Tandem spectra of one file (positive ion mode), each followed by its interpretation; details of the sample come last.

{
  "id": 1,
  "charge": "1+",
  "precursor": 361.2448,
  "peakList": [[201.124, 100, "C9H17N2O3+"], [84.081, 55, "C5H10N+"], [102.091, 47, "C5H12NO+"], [70.065, 39, "C4H8N+"], [100.039, 31, "C4H6NO2+"], [161.129, 28, "C7H17N2O2+"], [165.103, 16, "C9H13N2O+"], [154.086, 15, "C8H12NO2+"], [218.137, 14], [243.135, 12, "C11H19N2O4+"], [71.069, 9], [137.107, 8, "C8H13N2+"], [138.092, 8, "C8H12NO+"], [116.071, 7, "C5H10NO2+"], [217.134, 6, "C13H17N2O+"], [120.081, 6, "C8H10N+"], [112.039, 5, "C5H6NO2+"], [84.044, 4, "C4H6NO+"], [86.096, 4, "C5H12N+"], [85.089, 4], [140.071, 4], [122.097, 3], [168.102, 3], [144.102, 3], [246.132, 3], [67.054, 3], [361.245, 3, "precursor"], [117.074, 2], [121.084, 2], [183.113, 2], [72.044, 2], [69.070, 1], [245.129, 1], [114.091, 1], [128.107, 1], [126.091, 1]]
}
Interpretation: [M+H]+ of C16H32N4O5; a weak lead is CC(=O)N(O)CCCCCNC(=O)CCC(=O)N(O)CCCCCN or something close to it. Likely class: Fatty Acyls. Confidence 0.52. Eluted at 240 s.
Ranked candidates for C16H32N4O5 [M+H]+: CC(=O)N(O)CCCCCNC(=O)CCC(=O)N(O)CCCCCN 0.38; none of these 0.62

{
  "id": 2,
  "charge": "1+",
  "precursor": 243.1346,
  "peakList": [[102.091, 100, "C5H12NO+"], [84.081, 45, "C5H10N+"], [109.101, 44, "C8H13+"], [67.054, 35, "C5H7+"], [69.070, 33, "C5H9+"], [144.102, 26, "C7H14NO2+"], [83.049, 19, "C5H7O+"], [100.039, 17, "C4H6NO2+"], [55.054, 17, "C4H7+"], [81.070, 14, "C6H9+"], [57.070, 14, "C4H9+"], [201.124, 14, "C9H17N2O3+"], [76.039, 10, "C2H6NO2+"], [86.096, 10, "C5H12N+"], [107.086, 9, "C8H11+"], [93.070, 9, "C7H9+"], [79.054, 9, "C6H7+"], [95.086, 7, "C7H11+"], [70.065, 7, "C4H8N+"], [105.070, 5, "C8H9+"], [84.044, 5, "C4H6NO+"], [91.054, 5, "C7H7+"], [133.102, 5, "C10H13+"], [119.086, 4], [55.018, 4], [88.039, 4], [207.139, 3], [154.087, 3], [97.065, 3], [165.103, 3], [109.065, 3], [56.050, 3], [99.044, 3], [127.039, 3], [138.092, 3], [85.089, 3]]
}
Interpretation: Ion C11H19N2O4+, likely [M+H]+ of C11H18N2O4; structure open. Confidence 0.80. Eluted at 240 s.
Ranked candidates for C11H18N2O4 [M+H]+: UNII-73HDP58ZFK, CC(=O)N(O)CCCCCN1C(=O)CCC1=O 0.24; none of these 0.76

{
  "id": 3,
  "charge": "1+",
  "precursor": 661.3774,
  "peakList": [[243.134, 100, "C11H19N2O4+"], [201.124, 99, "C9H17N2O3+"], [419.250, 33, "C18H35N4O7+"], [443.250, 22], [219.134, 18, "C9H19N2O4+"], [84.081, 16, "C5H10N+"], [102.091, 14, "C5H12NO+"], [144.102, 13, "C7H14NO2+"], [165.102, 9, "C9H13N2O+"], [301.139, 8, "C13H21N2O6+"], [401.240, 8], [283.129, 6, "C13H19N2O5+"], [154.086, 5, "C8H12NO2+"], [100.039, 4, "C4H6NO2+"], [183.113, 4], [361.243, 3], [401.135, 3], [243.163, 3], [319.234, 2], [86.097, 2], [243.105, 2], [138.091, 2], [137.107, 2], [184.097, 2], [219.170, 2], [219.113, 2], [168.101, 1], [661.382, 1, "precursor"], [424.195, 1], [164.995, 1], [233.054, 1]]
}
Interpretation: Tentatively N-Succinyldesferrioxamine B, CC(=O)N(O)CCCCCNC(=O)CCC(=O)N(O)CCCCCNC(=O)CCC(=O)N(O)CCCCCNC(=O)CCC(=O)O (C29H52N6O11, [M+H]+). Likely class: Fatty Acyls. Confidence 0.51. Eluted at 240 s.
Ranked candidates for C29H52N6O11 [M+H]+: N-Succinyldesferrioxamine B, CC(=O)N(O)CCCCCNC(=O)CCC(=O)N(O)CCCCCNC(=O)CCC(=O)N(O)CCCCCNC(=O)CCC(=O)O 0.51; none of these 0.49

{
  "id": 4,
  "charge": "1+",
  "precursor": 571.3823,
  "peakList": [[86.096, 100, "C5H12N+"], [185.165, 80, "C10H21N2O+"], [213.160, 77, "C11H21N2O2+"], [326.245, 44], [199.181, 35, "C11H23N2O+"], [246.146, 34, "C10H20N3O4+"], [133.061, 23, "C4H9N2O3+"], [227.176, 20, "C12H23N2O2+"], [281.223, 12, "C16H29N2O2+"], [168.103, 8, "C9H14NO2+"], [359.226, 7, "C11H31N6O7+"], [116.071, 6, "C5H10NO2+"], [361.127, 6], [84.081, 5, "C5H10N+"], [211.013, 5], [157.134, 4, "C8H17N2O+"], [279.017, 4], [84.905, 4]]
}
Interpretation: Ion C27H51N6O7+, likely [M+H]+ of C27H50N6O7; structure open. Confidence 0.76. Eluted at 240 s.
Ranked candidates for C27H50N6O7 [M+H]+: CCC(C)C(N)C(=O)NC(C(=O)NC(CC(C)C)C(=O)NC(CC(C)C)C(=O)NC(CC(N)=O)C(=O)O)C(C)C (in silico) 0.04; CCC(C)C(NC(=O)C(CC(C)C)NC(=O)C(N)C(C)C)C(=O)NC(CC(C)C)C(=O)NC(CC(N)=O)C(=O)O (in silico) 0.03; CCC(C)C(N)C(=O)NC(C(=O)NC(C(=O)NC(CC(C)C)C(=O)NC(CC(N)=O)C(=O)O)C(C)CC)C(C)C (in silico) 0.03; none of these 0.90

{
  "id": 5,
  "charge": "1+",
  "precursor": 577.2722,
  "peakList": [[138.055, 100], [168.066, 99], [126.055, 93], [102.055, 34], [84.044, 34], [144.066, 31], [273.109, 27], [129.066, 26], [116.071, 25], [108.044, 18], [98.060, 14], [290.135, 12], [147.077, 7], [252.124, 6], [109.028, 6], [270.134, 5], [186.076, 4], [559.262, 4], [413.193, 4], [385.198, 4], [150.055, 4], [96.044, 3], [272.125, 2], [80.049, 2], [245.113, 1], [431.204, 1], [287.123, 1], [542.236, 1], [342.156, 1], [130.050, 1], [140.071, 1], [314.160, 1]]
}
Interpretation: Small ions: 168.066 C8H10NO3+, 147.077 C5H11N2O3+, 144.066 C6H10NO3+, 138.055 C7H8NO2+, 129.066 C5H9N2O2+, 126.055 C6H8NO2+, 116.071 C5H10NO2+, 109.028 C6H5O2+, 108.044 C6H6NO+, 102.055 C4H8NO2+, 98.060 C5H8NO+, 84.044 C4H6NO+. No confident formula. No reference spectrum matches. Eluted at 241 s.

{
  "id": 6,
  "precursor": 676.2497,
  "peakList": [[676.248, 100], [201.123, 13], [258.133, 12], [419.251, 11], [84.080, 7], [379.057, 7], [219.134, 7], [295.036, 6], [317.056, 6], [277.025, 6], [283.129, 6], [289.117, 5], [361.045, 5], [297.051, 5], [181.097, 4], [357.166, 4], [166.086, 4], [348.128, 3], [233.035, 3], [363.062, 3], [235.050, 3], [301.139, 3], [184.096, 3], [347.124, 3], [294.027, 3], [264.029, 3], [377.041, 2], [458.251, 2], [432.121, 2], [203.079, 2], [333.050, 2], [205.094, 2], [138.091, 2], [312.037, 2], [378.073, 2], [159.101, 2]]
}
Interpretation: Small ions: 138.091 C8H12NO+, 84.080 C5H10N+. No confident formula. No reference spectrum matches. Eluted at 241 s.

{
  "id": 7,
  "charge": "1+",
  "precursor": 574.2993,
  "peakList": [[159.092, 100, "C10H11N2+"], [200.103, 33, "C8H14N3O3+"], [201.087, 25, "C8H13N2O4+"], [86.096, 22, "C5H12N+"], [244.109, 20, "C13H14N3O2+"], [315.146, 16, "C16H19N4O3+"], [218.114, 14], [357.193, 13, "C19H25N4O3+"], [187.087, 13, "C11H11N2O+"], [170.060, 13, "C11H8NO+"], [185.165, 13, "C10H21N2O+"], [298.119, 10, "C16H16N3O3+"], [84.044, 10, "C4H6NO+"], [485.253, 10], [404.196, 9, "C24H26N3O3+"], [101.071, 9, "C4H9N2O+"], [213.160, 9, "C11H21N2O2+"], [204.114, 8, "C11H14N3O+"], [216.113, 8, "C12H14N3O+"], [374.220, 8, "C19H28N5O3+"], [243.135, 8], [132.081, 7, "C9H10N+"], [233.150, 7], [201.124, 6, "C9H17N2O3+"], [166.087, 6, "C9H12NO2+"], [132.101, 6, "C6H14NO2+"], [84.081, 5, "C5H10N+"], [130.065, 4, "C9H8N+"], [370.139, 4], [372.168, 4], [90.055, 4], [127.086, 3], [136.075, 3], [197.128, 3], [171.113, 3], [155.082, 3]]
}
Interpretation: Ion C27H40N7O7+, likely [M+H]+ of C27H39N7O7; structure open. Confidence 0.81. Eluted at 241 s.

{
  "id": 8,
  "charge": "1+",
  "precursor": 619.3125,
  "peakList": [[201.124, 100, "C9H17N2O3+"], [84.081, 56, "C5H10N+"], [401.240, 37, "C18H33N4O6+"], [213.124, 35, "C10H17N2O3+"], [419.196, 33, "C17H31N4O6S+"], [158.027, 30, "C6H8NO2S+"], [126.055, 29, "C6H8NO2+"], [92.016, 20, "C2H6NOS+"], [183.113, 20, "C9H15N2O2+"], [619.313, 19, "precursor"], [102.091, 17, "C5H12NO+"], [100.039, 15, "C4H6NO2+"], [283.129, 14, "C13H19N2O5+"], [219.080, 14], [165.102, 12, "C9H13N2O+"], [201.069, 10], [209.129, 10, "C11H17N2O2+"], [166.086, 9, "C9H12NO2+"], [219.134, 9, "C9H19N2O4+"], [154.086, 8, "C8H12NO2+"], [301.140, 8, "C13H21N2O6+"], [184.097, 6, "C9H14NO3+"], [138.091, 6, "C8H12NO+"], [186.058, 6, "C8H12NO2S+"], [102.037, 6, "C4H8NS+"], [308.198, 5], [86.096, 5, "C5H12N+"], [176.038, 5, "C6H10NO3S+"], [144.066, 4, "C6H10NO3+"], [101.005, 4, "C4H5OS+"], [168.102, 4], [344.181, 4], [116.071, 4], [181.134, 4], [120.047, 4], [137.107, 3]]
}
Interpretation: Tentatively Desferrioxamine Te1, O=C1CCC(=O)N(O)CCCCCNC(=O)CCC(=O)N(O)CCSCCNC(=O)CCC(=O)N(O)CCCCCN1 (C26H46N6O9S, [M+H]+). Likely class: Macrolactams. Confidence 0.51. Eluted at 241 s.
Ranked candidates for C26H46N6O9S [M+H]+: Desferrioxamine Te1, O=C1CCC(=O)N(O)CCCCCNC(=O)CCC(=O)N(O)CCSCCNC(=O)CCC(=O)N(O)CCCCCN1 0.51; none of these 0.49

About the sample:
Sample origin: Streptomyces coelicolor
Instrument: Orbitrap ID-X
Study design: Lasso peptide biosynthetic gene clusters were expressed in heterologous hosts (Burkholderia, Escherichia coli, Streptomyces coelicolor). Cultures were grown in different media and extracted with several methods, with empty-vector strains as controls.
Extract: butanol
Method: Orbitrap ID-X LC-MS/MS
Data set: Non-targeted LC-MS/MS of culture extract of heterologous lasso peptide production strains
